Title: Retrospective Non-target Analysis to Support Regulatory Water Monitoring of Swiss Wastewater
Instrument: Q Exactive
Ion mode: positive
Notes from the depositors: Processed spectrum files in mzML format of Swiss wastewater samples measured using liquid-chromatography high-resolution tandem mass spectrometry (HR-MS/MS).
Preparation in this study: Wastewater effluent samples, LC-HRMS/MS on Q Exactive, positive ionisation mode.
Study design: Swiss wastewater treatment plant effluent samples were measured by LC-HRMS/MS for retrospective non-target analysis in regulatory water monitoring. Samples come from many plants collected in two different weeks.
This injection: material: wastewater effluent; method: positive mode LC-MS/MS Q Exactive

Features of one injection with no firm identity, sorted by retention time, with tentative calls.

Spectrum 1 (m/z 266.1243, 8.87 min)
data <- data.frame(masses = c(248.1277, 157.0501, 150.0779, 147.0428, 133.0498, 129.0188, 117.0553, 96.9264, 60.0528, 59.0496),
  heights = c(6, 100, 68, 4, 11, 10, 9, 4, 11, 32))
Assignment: Ion formula probably C11H16N5O3+.

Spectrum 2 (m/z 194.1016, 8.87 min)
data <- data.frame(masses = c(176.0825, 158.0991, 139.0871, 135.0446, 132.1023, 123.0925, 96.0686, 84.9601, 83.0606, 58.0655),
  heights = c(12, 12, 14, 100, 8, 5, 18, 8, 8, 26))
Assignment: Fragments with one fitting formula: 132.1023 C6H14NO2+, 83.0606 C4H7N2+, 58.0655 C3H8N+.

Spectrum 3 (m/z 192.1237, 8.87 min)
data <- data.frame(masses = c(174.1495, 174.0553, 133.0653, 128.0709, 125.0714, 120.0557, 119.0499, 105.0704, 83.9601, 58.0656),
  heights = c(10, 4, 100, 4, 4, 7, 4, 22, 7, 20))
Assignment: Ion formula probably C8H18NO4+. This spectrum alone may not be enough to confirm it.

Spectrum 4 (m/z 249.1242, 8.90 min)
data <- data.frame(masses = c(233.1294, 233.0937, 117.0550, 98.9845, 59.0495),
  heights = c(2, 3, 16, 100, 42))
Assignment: Fragments with one fitting formula: 117.0550 C5H9O3+, 59.0495 C3H7O+.

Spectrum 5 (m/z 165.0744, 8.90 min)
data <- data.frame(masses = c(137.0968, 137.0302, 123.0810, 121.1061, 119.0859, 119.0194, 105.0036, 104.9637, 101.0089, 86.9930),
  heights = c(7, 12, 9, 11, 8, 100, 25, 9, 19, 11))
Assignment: Fragments with one fitting formula: 119.0859 C9H11+.

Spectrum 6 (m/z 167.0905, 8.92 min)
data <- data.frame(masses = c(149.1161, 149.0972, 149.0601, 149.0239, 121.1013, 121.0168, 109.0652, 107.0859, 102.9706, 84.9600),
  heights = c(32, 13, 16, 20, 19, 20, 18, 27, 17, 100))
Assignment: Fragments with one fitting formula: 121.1013 C9H13+, 107.0859 C8H11+.

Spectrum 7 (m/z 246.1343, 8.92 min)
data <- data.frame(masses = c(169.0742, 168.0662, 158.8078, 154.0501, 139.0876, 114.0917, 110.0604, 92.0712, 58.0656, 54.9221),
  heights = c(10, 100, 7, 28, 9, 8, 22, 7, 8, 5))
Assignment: Fragments with one fitting formula: 114.0917 C6H12NO+, 110.0604 C6H8NO+, 92.0712 C3H10NO2+, 58.0656 C3H8N+.

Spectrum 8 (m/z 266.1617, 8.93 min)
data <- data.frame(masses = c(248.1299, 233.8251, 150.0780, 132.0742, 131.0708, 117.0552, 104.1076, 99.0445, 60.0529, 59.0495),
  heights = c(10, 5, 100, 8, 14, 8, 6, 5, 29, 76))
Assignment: Fragments with one fitting formula: 150.0780 C6H8N5+, 131.0708 C6H11O3+, 117.0552 C5H9O3+, 104.1076 C5H14NO+, 59.0495 C3H7O+. Tentative formulas, best first: C12H20N5O2+ 0.21.

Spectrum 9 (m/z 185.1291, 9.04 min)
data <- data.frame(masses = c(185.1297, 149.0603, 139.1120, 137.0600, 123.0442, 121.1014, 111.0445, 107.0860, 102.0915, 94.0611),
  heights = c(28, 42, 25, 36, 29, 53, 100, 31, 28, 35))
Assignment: Ion formula probably C9H17N2O2+.

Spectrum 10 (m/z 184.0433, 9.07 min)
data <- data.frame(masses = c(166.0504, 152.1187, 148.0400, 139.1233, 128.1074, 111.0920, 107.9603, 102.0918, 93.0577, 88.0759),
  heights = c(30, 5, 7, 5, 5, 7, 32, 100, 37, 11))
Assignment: Not annotated.

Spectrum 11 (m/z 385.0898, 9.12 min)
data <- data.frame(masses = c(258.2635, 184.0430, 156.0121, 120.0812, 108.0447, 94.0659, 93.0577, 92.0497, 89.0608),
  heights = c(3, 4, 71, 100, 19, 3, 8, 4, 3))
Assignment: Ion formula probably C16H21N2O5S2+.
Candidates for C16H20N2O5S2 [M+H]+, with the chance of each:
  46% 4-[2-[2-(4-aminophenyl)sulfonylethoxy]ethylsulfonyl]aniline, Nc1ccc(S(=O)(=O)CCOCCS(=O)(=O)c2ccc(N)cc2)cc1
  54% something else
Annotated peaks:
  108.0447: C6H6NO+
  120.0812: C8H10N+
  156.0121: C6H6NO2S+

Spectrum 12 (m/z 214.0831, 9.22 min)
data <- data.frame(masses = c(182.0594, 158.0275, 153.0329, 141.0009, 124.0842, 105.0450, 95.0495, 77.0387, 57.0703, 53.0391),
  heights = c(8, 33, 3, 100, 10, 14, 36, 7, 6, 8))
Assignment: Fragments with one fitting formula: 105.0450 C6H5N2+, 95.0495 C6H7O+, 77.0387 C6H5+, 57.0703 C4H9+, 53.0391 C4H5+.

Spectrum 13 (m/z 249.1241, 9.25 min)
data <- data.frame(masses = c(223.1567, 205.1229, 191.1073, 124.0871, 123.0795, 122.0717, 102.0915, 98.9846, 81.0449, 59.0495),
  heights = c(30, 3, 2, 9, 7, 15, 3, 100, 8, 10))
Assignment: Fragments with one fitting formula: 124.0871 C6H10N3+, 81.0449 C4H5N2+, 59.0495 C3H7O+.

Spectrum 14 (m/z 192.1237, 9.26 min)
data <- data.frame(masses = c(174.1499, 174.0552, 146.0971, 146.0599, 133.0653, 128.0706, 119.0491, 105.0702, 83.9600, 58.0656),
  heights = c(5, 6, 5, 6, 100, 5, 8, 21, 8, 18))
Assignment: Ion formula probably C8H18NO4+. This spectrum alone may not be enough to confirm it.

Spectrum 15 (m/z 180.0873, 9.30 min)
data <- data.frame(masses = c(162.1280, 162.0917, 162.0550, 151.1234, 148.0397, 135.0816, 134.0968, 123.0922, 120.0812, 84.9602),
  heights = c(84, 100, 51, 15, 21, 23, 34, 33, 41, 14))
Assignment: Not annotated.

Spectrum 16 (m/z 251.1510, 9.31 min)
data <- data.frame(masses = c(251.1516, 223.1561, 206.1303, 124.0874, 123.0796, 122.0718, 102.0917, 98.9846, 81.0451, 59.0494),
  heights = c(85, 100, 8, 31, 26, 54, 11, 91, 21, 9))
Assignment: Mass differences fit CO to 223.1561. Fragments with one fitting formula: 124.0874 C6H10N3+, 122.0718 C6H8N3+, 102.0917 C5H12NO+, 81.0451 C4H5N2+, 59.0494 C3H7O+.

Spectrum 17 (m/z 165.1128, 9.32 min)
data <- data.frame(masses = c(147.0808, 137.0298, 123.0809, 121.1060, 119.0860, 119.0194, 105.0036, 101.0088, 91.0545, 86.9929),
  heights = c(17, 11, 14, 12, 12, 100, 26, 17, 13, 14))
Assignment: Ion formula probably C7H17O4+. This scan alone may not settle the call.

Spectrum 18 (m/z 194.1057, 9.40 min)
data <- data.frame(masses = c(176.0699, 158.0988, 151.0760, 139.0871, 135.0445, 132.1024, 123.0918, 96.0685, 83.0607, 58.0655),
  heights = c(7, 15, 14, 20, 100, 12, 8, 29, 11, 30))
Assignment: Fragments with one fitting formula: 151.0760 C9H11O2+, 139.0871 C7H11N2O+, 123.0918 C7H11N2+, 83.0607 C4H7N2+, 58.0655 C3H8N+.

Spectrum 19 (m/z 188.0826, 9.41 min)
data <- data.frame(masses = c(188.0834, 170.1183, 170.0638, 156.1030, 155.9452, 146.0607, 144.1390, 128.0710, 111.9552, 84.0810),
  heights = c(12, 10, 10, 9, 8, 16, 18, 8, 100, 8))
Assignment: Fragments with one fitting formula: 84.0810 C5H10N+.

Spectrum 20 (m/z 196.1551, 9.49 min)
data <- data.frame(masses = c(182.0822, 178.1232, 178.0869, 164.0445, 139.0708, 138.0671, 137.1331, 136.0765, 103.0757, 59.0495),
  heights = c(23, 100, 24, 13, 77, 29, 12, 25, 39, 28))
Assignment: Ion formula C8H22NO4+; adduct and structure open.

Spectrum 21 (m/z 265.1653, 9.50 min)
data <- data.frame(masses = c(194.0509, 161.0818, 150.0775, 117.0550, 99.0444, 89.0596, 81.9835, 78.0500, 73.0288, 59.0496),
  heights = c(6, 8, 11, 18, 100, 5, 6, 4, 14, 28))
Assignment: Ion C12H25O6+, likely [M+H]+ of C12H24O6; structure open. Likely class: Carboxylic acids and derivatives.
Annotated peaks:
  59.0496: C3H7O+
  73.0288: C3H5O2+
  89.0596: C4H9O2+
  99.0444: C5H7O2+
  117.0550: C5H9O3+
  161.0818: C7H13O4+

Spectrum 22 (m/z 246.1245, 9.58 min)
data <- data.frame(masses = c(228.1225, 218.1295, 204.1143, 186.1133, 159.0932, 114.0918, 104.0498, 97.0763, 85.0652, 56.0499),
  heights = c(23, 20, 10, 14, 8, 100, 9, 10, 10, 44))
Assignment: [M+H]+ of C13H15N3O2; probably 4-Acetamidoantipyrine, CC(=O)Nc1c(C)n(C)n(-c2ccccc2)c1=O or a near isomer. Likely class: Azoles.
Candidates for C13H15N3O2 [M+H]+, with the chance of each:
  34% 4-Acetamidoantipyrine, CC(=O)Nc1c(C)n(C)n(-c2ccccc2)c1=O
  66% something else
Annotated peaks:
  56.0499: C3H6N+
  85.0652: C5H9O+
  97.0763: C5H9N2+
  104.0498: C7H6N+
  114.0918: C6H12NO+
  204.1143: C11H14N3O+ (loss of C2H2O)
  218.1295: C12H16N3O+ (loss of CO)

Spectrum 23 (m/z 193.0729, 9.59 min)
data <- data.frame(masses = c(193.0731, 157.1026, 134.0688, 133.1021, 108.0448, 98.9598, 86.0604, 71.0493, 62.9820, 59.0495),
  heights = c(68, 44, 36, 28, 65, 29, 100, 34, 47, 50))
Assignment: Fragments with one fitting formula: 108.0448 C6H6NO+, 86.0604 C4H8NO+, 71.0493 C4H7O+, 59.0495 C3H7O+. Tentative formulas, best first: C8H9N4O2+ 0.15.

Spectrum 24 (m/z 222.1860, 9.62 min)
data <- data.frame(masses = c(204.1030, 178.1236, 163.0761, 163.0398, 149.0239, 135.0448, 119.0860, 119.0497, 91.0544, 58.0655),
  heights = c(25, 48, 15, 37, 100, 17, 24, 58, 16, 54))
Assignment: Ion C14H24NO+, likely [M+H]+ of C14H23NO; structure open.
Candidates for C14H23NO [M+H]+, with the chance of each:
  15% Tapentadol, CCC(c1cccc(O)c1)C(C)CN(C)C
  85% something else
Annotated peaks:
  58.0655: C3H8N+
  91.0544: C7H7+
  119.0497: C8H7O+
  119.0860: C9H11+
  178.1236: C11H16NO+ (loss of C3H8)

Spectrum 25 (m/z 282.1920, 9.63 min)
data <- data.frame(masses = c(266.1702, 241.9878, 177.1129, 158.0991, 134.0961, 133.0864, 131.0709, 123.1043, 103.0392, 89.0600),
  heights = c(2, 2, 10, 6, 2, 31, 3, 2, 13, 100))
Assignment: Likely 18-Crown-6, C1COCCOCCOCCOCCOCCO1 (C12H24O6, [M+NH4]+). Likely class: Organooxygen compounds.
Candidates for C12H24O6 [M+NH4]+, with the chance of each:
  78% 18-Crown-6, C1COCCOCCOCCOCCOCCO1
  22% something else
Annotated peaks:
  89.0600: C4H9O2+
  103.0392: C4H7O3+
  133.0864: C6H13O3+
  177.1129: C8H17O4+

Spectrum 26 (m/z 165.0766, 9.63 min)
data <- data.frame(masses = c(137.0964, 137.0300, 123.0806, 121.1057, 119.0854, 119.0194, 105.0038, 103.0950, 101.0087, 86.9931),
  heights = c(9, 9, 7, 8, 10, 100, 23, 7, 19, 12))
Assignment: No annotation.

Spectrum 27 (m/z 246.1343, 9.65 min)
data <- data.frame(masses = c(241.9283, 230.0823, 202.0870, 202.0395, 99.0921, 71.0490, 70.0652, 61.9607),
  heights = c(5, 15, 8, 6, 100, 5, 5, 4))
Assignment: Fragments with one fitting formula: 99.0921 C5H11N2+, 71.0490 C4H7O+, 70.0652 C4H8N+.

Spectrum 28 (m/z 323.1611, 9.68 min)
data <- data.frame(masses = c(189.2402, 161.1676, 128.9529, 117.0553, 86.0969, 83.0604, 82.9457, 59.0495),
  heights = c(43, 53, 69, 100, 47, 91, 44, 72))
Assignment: Ion formula probably C16H23N2O5+.
Annotated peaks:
  59.0495: C3H7O+
  83.0604: C4H7N2+
  86.0969: C5H12N+
  117.0553: C5H9O3+

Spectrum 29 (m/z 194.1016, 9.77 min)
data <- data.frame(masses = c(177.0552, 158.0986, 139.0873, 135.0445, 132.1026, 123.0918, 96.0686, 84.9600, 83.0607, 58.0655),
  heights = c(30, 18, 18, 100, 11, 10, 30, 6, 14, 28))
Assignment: Fragments with one fitting formula: 132.1026 C6H14NO2+, 83.0607 C4H7N2+, 58.0655 C3H8N+.

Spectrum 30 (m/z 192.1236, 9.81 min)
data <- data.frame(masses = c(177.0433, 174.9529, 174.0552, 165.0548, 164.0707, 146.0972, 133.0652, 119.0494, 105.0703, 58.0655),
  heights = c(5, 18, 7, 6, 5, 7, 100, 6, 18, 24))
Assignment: Ion formula probably C8H18NO4+. This spectrum alone may not be enough to confirm it.
